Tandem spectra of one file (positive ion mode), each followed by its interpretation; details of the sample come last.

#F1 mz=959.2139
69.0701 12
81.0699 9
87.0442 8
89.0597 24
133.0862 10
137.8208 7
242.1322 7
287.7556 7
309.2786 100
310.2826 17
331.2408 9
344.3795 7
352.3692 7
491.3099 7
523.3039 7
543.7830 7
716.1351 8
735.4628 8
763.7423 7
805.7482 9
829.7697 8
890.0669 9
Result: Low-mass fragments fit 133.0862 C6H13O3+, 89.0597 C4H9O2+, 87.0442 C4H7O2+, 81.0699 C6H9+, 69.0701 C5H9+. Possible markers: 89.0597 (polyethylene glycol unit). Eluted at 7.9 min.

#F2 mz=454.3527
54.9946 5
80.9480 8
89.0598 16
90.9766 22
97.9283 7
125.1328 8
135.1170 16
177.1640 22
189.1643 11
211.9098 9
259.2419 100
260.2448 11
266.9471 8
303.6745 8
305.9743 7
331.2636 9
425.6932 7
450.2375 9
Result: Ion C26H48NO5+, likely [M+NH4]+ of C26H44O5; structure open. Likely class: Prenol lipids. A better scan would help confirm this. Eluted at 6.8 min.
Fragment ions: m/z 259.2419 C19H31+ | m/z 189.1643 C14H21+ | m/z 177.1640 C13H21+ | m/z 135.1170 C10H15+ | m/z 125.1328 C9H17+
Candidates for C26H44O5 [M+NH4]+, with the chance of each: CC(C)C1=CC2CCC3C(C)(C(=O)OCCOCCOCCO)CCCC3(C)C2CC1 (in silico), p=0.10 | other, p=0.90

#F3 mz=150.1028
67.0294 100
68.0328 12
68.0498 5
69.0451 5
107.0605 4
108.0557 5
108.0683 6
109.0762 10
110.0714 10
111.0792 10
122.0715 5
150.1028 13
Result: Ion formula probably C8H12N3+. Possibly formed in the source. Eluted at 8.0 min.
Fragment ions: m/z 150.1028 precursor | m/z 122.0715 C6H8N3+ | m/z 110.0714 C5H8N3+ | m/z 109.0762 C6H9N2+ | m/z 108.0557 C5H6N3+ | m/z 107.0605 C6H7N2+ | m/z 69.0451 C3H5N2+ | m/z 68.0498 C4H6N+ | m/z 67.0294 C3H3N2+

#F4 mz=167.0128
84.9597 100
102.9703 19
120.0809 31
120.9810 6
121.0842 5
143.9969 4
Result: Reads as calcium adduct ion (CaC5H7N2O2+). Eluted at 9.9 min.

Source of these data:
Source: Bifidobacterium longum
Acquired on: Q Exactive
Preparation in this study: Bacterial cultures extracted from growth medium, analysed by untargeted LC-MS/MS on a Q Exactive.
Material: bacterial culture
Time: 0 h
Treatment: no bile acids (control)
Strain: G000007525 | Bifidobacterium longum subsp. longum 44B
Dataset: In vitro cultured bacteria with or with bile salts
Tags: Bile acids, Mono-culture
Repository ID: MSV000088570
